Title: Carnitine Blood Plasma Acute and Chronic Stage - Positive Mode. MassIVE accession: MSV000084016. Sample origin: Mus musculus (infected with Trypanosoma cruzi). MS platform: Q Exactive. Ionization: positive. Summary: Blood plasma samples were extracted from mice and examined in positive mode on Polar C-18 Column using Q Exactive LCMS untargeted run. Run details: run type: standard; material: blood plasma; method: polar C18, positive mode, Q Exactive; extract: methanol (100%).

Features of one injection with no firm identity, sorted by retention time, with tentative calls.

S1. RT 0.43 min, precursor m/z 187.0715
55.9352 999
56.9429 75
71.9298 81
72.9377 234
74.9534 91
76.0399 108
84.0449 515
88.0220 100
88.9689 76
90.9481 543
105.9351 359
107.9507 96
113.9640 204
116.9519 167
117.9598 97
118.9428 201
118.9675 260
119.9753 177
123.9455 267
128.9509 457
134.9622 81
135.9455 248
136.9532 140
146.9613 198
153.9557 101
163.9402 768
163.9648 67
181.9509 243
Tentative composition C7H11N2O4+. This spectrum alone may not be enough to confirm it. Much of the strong signal is not assigned to this ion.

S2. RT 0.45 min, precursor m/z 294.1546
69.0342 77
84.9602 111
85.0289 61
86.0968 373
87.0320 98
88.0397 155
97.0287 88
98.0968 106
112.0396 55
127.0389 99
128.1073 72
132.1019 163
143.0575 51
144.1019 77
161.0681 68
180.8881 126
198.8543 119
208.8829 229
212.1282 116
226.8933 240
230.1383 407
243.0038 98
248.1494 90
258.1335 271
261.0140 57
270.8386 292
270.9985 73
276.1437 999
Ion formula C12H24NO7+; adduct and structure open.

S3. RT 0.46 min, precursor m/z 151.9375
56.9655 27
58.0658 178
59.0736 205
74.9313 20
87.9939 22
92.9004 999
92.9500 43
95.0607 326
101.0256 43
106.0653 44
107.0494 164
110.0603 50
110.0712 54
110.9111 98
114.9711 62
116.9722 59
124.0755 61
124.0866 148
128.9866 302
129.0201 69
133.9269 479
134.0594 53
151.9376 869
Precursor loses H2O to 133.9269.

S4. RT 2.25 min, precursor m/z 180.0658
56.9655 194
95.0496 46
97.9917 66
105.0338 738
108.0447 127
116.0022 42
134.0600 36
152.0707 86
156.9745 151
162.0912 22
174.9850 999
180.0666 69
C9H10NO3+; most likely C9H9NO3 as [M+H]+. No structure assigned. Much of the strong signal is not assigned to this ion.

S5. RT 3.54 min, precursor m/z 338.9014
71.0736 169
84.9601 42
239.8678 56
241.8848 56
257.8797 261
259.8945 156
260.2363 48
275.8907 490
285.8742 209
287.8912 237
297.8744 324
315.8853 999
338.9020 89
Reads as inorganic or metal-containing ion.

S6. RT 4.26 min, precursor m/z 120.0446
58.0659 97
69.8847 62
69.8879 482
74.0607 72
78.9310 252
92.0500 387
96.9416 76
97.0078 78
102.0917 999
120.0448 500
Tentative composition C7H6NO+. This spectrum alone may not be enough to confirm it.

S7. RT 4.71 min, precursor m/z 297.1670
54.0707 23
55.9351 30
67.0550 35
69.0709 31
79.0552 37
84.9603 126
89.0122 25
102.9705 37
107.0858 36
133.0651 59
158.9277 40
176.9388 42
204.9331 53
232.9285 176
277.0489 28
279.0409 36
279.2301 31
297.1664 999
Small ions: 107.0858 C8H11+, 79.0552 C6H7+, 67.0550 C5H7+.

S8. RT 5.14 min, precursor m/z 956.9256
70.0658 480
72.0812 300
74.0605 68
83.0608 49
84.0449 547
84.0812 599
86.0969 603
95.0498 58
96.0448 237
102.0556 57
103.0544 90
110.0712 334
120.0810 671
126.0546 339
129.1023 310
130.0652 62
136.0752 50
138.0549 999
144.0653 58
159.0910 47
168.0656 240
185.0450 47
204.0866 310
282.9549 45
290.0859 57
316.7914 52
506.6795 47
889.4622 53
Small ions: 144.0653 C6H10NO3+, 130.0652 C9H8N+, 120.0810 C8H10N+, 110.0712 C5H8N3+, 103.0544 C8H7+, 102.0556 C4H8NO2+, 96.0448 C5H6NO+, 95.0498 C6H7O+, 86.0969 C5H12N+, 84.0812 C5H10N+, 84.0449 C4H6NO+, 74.0605 C3H8NO+, 72.0812 C4H10N+, 70.0658 C4H8N+.

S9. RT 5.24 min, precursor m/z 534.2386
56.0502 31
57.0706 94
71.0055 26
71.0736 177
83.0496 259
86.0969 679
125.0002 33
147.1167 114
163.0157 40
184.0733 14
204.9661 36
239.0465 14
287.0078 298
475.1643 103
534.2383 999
Small ions: 147.1167 C11H15+, 86.0969 C5H12N+, 83.0496 C5H7O+, 57.0706 C4H9+. Tentative formulas, best first: C24H42NO8P2+ (score 0.19, explains 97%).

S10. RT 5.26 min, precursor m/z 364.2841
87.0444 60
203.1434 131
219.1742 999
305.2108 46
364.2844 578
Tentatively CC(C)(C)c1cc(CCC(=O)OCC[N+](C)(C)C)cc(C(C)(C)C)c1O (C22H38NO3, [M]+). Likely class: Benzene and substituted derivatives.
Peak assignments: m/z 364.2844 precursor | m/z 305.2108 C19H29O3+ (C3H9N lost) | m/z 219.1742 C15H23O+ (C7H15NO2 lost) | m/z 203.1434 C14H19O+ (C8H19NO2 lost) | m/z 87.0444 C4H7O2+
Chance of each structure for C22H38NO3 [M]+: CC(C)(C)c1cc(CCC(=O)OCC[N+](C)(C)C)cc(C(C)(C)C)c1O 53% | none of these 47%

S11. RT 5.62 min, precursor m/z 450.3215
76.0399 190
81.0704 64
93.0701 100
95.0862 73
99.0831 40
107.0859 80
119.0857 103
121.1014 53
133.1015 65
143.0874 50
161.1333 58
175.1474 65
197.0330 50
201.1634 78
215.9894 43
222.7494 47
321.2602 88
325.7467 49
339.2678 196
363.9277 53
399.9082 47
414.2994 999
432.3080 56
Ion formula C26H44NO5+; adduct and structure open.

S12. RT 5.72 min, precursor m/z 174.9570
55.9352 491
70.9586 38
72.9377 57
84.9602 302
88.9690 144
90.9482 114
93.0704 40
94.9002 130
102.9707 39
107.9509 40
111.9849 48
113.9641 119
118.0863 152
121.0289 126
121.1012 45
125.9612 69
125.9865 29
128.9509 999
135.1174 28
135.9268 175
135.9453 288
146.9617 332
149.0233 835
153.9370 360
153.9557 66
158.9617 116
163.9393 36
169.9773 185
Reads as inorganic or metal-containing ion.

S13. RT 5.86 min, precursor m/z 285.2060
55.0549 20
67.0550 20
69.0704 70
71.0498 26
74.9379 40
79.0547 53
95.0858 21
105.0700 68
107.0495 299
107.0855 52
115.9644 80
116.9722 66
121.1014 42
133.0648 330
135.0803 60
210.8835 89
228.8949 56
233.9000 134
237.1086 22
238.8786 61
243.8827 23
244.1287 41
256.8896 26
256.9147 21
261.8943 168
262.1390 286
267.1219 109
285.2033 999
Small ions: 121.1014 C9H13+, 107.0855 C8H11+, 95.0858 C7H11+, 79.0547 C6H7+, 71.0498 C4H7O+, 69.0704 C5H9+, 67.0550 C5H7+, 55.0549 C4H7+.

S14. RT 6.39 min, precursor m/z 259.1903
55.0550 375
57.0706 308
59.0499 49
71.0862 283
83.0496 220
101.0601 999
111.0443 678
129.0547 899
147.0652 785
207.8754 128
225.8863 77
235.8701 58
Likely Mono(2-ethylhexyl) adipate, CCCCC(CC)COC(=O)CCCCC(=O)O or a close isomer (C14H26O4, [M+H]+). Likely class: Fatty Acyls.
Peak assignments: m/z 147.0652 C6H11O4+ (C8H16 lost) | m/z 129.0547 C6H9O3+ (C8H18O lost) | m/z 111.0443 C6H7O2+ (C8H20O2 lost) | m/z 101.0601 C5H9O2+ (C9H18O2 lost) | m/z 83.0496 C5H7O+ (C9H20O3 lost) | m/z 71.0862 C5H11+ (C9H16O4 lost) | m/z 59.0499 C3H7O+ | m/z 57.0706 C4H9+ | m/z 55.0550 C4H7+
Chance of each structure for C14H26O4 [M+H]+: Mono(2-ethylhexyl) adipate, CCCCC(CC)COC(=O)CCCCC(=O)O 40% | Diisobutyl adipate, CC(C)COC(=O)CCCCC(=O)OCC(C)C 4% | none of these 56%

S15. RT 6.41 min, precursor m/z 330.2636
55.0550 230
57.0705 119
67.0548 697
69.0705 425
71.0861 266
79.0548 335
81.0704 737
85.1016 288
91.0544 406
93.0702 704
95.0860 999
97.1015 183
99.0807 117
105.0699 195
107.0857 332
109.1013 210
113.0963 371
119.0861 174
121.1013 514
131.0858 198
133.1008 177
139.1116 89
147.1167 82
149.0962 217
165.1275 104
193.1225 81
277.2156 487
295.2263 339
[M+NH4]+ of C18H32O4; a weak lead is CCCCCC1OC1CC1OC1CCCCCCCC(=O)O or something close to it.
Peak assignments: m/z 165.1275 C11H17O+ (C7H19NO3 lost) | m/z 149.0962 C10H13O+ (C8H23NO3 lost) | m/z 147.1167 C11H15+ (C7H21NO4 lost) | m/z 139.1116 C9H15O+ (C9H21NO3 lost) | m/z 133.1008 C10H13+ (C8H23NO4 lost) | m/z 131.0858 C10H11+ (C8H25NO4 lost) | m/z 121.1013 C9H13+ | m/z 119.0861 C9H11+ | m/z 113.0963 C7H13O+ | m/z 109.1013 C8H13+ | m/z 107.0857 C8H11+ | m/z 105.0699 C8H9+ | m/z 99.0807 C6H11O+ | m/z 97.1015 C7H13+ | m/z 95.0860 C7H11+ | m/z 93.0702 C7H9+ | m/z 91.0544 C7H7+ | m/z 85.1016 C6H13+ | m/z 81.0704 C6H9+ | m/z 79.0548 C6H7+ | m/z 71.0861 C5H11+ | m/z 69.0705 C5H9+ | m/z 67.0548 C5H7+ | m/z 57.0705 C4H9+ | m/z 55.0550 C4H7+
Chance of each structure for C18H32O4 [M+NH4]+: CCCCCC1OC1CC1OC1CCCCCCCC(=O)O 41% | none of these 59%

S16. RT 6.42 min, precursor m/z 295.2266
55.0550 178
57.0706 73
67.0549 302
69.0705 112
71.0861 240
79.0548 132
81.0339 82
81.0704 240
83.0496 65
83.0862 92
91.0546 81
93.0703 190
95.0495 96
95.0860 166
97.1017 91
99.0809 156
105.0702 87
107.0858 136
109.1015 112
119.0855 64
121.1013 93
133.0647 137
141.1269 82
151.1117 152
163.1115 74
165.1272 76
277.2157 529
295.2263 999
Ion formula C18H31O3+; adduct and structure open.
Peak assignments: m/z 295.2263 precursor | m/z 165.1272 C11H17O+ (C7H14O2 lost) | m/z 163.1115 C11H15O+ (C7H16O2 lost) | m/z 151.1117 C10H15O+ (C8H16O2 lost) | m/z 141.1269 C9H17O+ (C9H14O2 lost) | m/z 133.0647 C9H9O+ (C9H22O2 lost) | m/z 121.1013 C9H13+ (C9H18O3 lost) | m/z 119.0855 C9H11+ (C9H20O3 lost) | m/z 109.1015 C8H13+ (C10H18O3 lost) | m/z 107.0858 C8H11+ (C10H20O3 lost) | m/z 105.0702 C8H9+ (C10H22O3 lost) | m/z 99.0809 C6H11O+ (C12H20O2 lost) | m/z 97.1017 C7H13+ (C11H18O3 lost) | m/z 95.0860 C7H11+ | m/z 95.0495 C6H7O+ | m/z 93.0703 C7H9+ | m/z 91.0546 C7H7+ | m/z 83.0862 C6H11+ | m/z 83.0496 C5H7O+ | m/z 81.0704 C6H9+ | m/z 81.0339 C5H5O+ | m/z 79.0548 C6H7+ | m/z 71.0861 C5H11+ | m/z 69.0705 C5H9+ | m/z 67.0549 C5H7+ | m/z 57.0706 C4H9+ | m/z 55.0550 C4H7+

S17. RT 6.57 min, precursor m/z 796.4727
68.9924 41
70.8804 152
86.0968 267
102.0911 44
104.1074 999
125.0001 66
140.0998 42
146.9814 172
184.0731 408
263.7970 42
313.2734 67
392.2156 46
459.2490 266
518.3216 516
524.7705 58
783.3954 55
Small ions: 104.1074 C5H14NO+, 86.0968 C5H12N+.

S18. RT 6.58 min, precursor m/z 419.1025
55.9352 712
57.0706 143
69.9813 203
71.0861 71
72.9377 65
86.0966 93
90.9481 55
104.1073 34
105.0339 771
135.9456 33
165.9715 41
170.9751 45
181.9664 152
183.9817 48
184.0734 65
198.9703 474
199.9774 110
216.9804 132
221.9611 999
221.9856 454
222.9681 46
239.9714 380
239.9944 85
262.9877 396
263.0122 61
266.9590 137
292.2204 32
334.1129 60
Small ions: 86.0966 C5H12N+, 71.0861 C5H11+, 57.0706 C4H9+.

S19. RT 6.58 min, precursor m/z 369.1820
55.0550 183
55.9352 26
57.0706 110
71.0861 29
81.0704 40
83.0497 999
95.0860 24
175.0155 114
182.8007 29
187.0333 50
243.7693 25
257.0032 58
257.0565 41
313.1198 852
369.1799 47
Precursor loses C4H8 to 313.1198. Tentative formulas, best first: C19H30O5P+ (score 0.61, explains 75%). Top candidate: [M+H]+ of C19H29O5P. Under C19H30O5P+: main product ions: 313.1198 C15H22O5P+, 175.0155 C6H8O4P+, 83.0497 C5H7O+, 81.0704 C6H9+, 57.0706 C4H9+, 55.0550 C4H7+.
